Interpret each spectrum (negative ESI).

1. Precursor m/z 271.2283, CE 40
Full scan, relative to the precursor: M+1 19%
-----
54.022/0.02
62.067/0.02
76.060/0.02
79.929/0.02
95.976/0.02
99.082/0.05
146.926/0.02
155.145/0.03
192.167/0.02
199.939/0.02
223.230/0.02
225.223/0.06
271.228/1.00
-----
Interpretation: Precursor loses CH2O2 to 225.223. Ion formula probably C16H31O3-. Retention 9.1 min.

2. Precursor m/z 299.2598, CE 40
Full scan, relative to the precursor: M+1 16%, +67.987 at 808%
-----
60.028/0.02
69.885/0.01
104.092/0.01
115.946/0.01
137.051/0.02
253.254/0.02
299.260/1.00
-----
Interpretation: Precursor loses CH2O2 to 253.254. The ion is C18H35O3-. Retention 9.3 min.

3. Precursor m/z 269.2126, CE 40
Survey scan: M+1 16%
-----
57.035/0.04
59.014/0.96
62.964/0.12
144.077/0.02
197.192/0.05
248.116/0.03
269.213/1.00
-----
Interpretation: Likely formula C16H30O3 ([M-H]-, ion C16H29O3-). Confidence 0.88. Retention 9.2 min.

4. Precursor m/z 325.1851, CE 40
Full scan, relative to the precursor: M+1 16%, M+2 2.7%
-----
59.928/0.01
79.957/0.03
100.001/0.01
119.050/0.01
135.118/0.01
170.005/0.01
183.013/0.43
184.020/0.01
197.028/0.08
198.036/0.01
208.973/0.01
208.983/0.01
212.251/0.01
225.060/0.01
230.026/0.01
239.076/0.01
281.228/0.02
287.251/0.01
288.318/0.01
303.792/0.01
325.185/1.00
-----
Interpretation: Tentatively 4-dodecan-6-ylbenzenesulfonic acid, CCCCCCC(CCCCC)c1ccc(S(=O)(=O)O)cc1 or a related isomer (C18H30O3S, [M-H]-). Class: Benzene and substituted derivatives. Confidence 0.52. Retention 9.4 min.
Chance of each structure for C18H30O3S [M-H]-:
4-dodecan-3-ylbenzenesulfonic acid, CCCCCCCCCC(CC)c1ccc(S(=O)(=O)O)cc1 30%
4-dodecan-2-ylbenzenesulfonic acid, CCCCCCCCCCC(C)c1ccc(S(=O)(=O)O)cc1 9%
4-dodecan-6-ylbenzenesulfonic acid, CCCCCCC(CCCCC)c1ccc(S(=O)(=O)O)cc1 3%
4-(4,6,8-trimethylnonan-3-yl)benzenesulfonic acid, CCC(c1ccc(S(=O)(=O)O)cc1)C(C)CC(C)CC(C)C 3%
other 55%

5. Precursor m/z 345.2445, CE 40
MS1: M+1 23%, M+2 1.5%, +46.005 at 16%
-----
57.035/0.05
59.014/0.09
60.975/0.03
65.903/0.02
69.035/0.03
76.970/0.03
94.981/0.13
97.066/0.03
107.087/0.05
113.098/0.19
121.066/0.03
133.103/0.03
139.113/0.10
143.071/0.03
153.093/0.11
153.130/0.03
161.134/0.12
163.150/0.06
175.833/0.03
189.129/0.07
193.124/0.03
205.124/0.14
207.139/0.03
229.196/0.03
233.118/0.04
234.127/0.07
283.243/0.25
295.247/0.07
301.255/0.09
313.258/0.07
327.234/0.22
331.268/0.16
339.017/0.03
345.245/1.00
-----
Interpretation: Precursor loses H2O to 327.234, CO2 to 301.255. Likely the lipid FA 22:5;O (C22H34O3, [M-H]-). Confidence 0.82. Retention 9.3 min.

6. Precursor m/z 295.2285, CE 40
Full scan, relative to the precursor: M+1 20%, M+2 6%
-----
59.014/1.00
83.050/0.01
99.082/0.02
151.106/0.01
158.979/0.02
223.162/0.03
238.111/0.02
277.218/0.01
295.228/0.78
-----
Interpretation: Tentatively the lipid FA 18:2;O (C18H32O3, [M-H]-). Confidence 0.61. Retention 9.4 min.

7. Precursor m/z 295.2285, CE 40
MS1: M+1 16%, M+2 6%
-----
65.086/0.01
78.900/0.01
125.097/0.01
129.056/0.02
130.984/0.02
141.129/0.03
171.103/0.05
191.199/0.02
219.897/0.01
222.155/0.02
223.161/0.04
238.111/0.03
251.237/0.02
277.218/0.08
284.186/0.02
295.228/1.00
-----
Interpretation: Precursor loses H2O to 277.218. Tentatively the lipid FA 18:2;O (C18H32O3, [M-H]-). Retention 9.1 min.

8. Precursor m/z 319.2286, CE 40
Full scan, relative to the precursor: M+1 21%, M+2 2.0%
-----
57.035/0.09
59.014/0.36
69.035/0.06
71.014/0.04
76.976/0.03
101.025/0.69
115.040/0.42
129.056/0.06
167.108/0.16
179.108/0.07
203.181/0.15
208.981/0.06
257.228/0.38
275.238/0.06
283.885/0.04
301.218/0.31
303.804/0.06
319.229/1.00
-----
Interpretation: Precursor loses H2O to 301.218. Likely the lipid FA 20:4;O (C20H32O3, [M-H]-). Confidence 0.76. Retention 9.3 min.

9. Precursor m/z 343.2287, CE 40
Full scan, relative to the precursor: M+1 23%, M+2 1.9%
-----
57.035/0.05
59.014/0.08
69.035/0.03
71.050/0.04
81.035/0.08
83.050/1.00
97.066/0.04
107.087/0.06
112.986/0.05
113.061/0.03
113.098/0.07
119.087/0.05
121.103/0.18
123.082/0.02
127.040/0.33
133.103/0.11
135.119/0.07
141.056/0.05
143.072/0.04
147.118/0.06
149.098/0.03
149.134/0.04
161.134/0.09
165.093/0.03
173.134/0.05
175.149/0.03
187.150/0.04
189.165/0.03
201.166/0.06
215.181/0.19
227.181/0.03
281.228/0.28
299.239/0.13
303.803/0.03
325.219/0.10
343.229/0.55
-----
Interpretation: Precursor loses CO2 to 299.239. Tentatively the lipid FA 22:6;O (C22H32O3, [M-H]-). Confidence 0.58. Retention 9.2 min.

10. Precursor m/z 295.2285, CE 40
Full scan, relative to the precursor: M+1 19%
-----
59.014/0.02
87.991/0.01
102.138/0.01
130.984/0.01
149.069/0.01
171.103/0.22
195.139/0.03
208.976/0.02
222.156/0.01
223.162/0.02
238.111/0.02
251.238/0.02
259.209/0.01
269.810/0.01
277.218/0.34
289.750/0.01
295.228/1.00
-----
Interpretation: Precursor loses H2O to 277.218. Likely the lipid FA 18:2;O (C18H32O3, [M-H]-). Confidence 0.75. Retention 9.2 min.

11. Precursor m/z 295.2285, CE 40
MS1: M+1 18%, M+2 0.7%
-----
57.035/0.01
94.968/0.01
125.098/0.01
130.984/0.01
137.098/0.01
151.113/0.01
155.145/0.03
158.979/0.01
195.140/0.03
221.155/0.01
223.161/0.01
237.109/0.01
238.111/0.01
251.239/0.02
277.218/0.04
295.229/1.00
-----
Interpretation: Precursor loses H2O to 277.218, CO2 to 251.239. Likely formula C18H32O3 ([M-H]-, ion C18H31O3-). Class: Fatty Acyls. Confidence 0.96. Retention 9.2 min.

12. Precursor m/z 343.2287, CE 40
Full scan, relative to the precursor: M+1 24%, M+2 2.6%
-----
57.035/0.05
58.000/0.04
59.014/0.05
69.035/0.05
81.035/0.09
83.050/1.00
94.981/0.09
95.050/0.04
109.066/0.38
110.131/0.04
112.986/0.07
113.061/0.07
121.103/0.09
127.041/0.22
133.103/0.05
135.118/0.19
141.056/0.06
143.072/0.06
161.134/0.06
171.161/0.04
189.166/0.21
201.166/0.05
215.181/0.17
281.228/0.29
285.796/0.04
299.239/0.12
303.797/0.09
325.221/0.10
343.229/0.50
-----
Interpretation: Precursor loses CO2 to 299.239. Tentatively the lipid FA 22:6;O (C22H32O3, [M-H]-). Confidence 0.57. Retention 9.2 min.

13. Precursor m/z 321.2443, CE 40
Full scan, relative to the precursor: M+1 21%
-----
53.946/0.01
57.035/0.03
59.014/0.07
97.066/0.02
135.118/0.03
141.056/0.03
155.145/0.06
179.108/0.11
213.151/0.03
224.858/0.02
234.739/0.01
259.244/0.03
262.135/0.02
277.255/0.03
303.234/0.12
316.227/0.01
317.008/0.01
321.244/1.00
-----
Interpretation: Precursor loses H2O to 303.234, CO2 to 277.255. Tentatively the lipid FA 20:3;O (C20H34O3, [M-H]-). Confidence 0.54. Retention 9.4 min.

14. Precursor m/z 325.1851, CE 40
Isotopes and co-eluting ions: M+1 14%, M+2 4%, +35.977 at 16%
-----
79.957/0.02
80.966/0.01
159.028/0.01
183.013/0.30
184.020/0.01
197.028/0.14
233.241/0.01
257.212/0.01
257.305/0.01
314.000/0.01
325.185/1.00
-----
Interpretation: Tentatively 4-dodecan-6-ylbenzenesulfonic acid, CCCCCCC(CCCCC)c1ccc(S(=O)(=O)O)cc1 or a related isomer (C18H30O3S, [M-H]-). Class: Benzene and substituted derivatives. Confidence 0.52. Retention 9.3 min.
Chance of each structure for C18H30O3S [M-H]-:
4-dodecan-3-ylbenzenesulfonic acid, CCCCCCCCCC(CC)c1ccc(S(=O)(=O)O)cc1 30%
4-dodecan-2-ylbenzenesulfonic acid, CCCCCCCCCCC(C)c1ccc(S(=O)(=O)O)cc1 9%
4-dodecan-6-ylbenzenesulfonic acid, CCCCCCC(CCCCC)c1ccc(S(=O)(=O)O)cc1 3%
4-(4,6,8-trimethylnonan-3-yl)benzenesulfonic acid, CCC(c1ccc(S(=O)(=O)O)cc1)C(C)CC(C)CC(C)C 3%
other 55%

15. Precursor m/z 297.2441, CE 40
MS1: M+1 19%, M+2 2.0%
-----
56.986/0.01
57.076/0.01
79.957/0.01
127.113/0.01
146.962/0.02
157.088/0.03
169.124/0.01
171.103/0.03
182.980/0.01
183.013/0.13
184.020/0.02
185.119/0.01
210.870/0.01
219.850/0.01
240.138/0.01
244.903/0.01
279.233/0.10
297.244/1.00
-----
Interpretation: Precursor loses H2O to 279.233. The ion is C18H33O3-. This scan alone may not settle the call. Confidence 0.96. Retention 9.2 min.

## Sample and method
Species: Homo sapiens
MS platform: Thermo Q Exactive HF-X Orbitrap
Material: monocytes (cultured cells)
Treatment: untreated control
Method: reversed phase C18, negative mode
Sample: chromatography: Reversed phase; ACQUITY UPLC BEH C18 (100 x 2.1mm,1.7um); sample source: Cultured cells
Study: Lactate activates trained immunity by fueling the tricarboxylic acid cycle and regulating histone lactylation
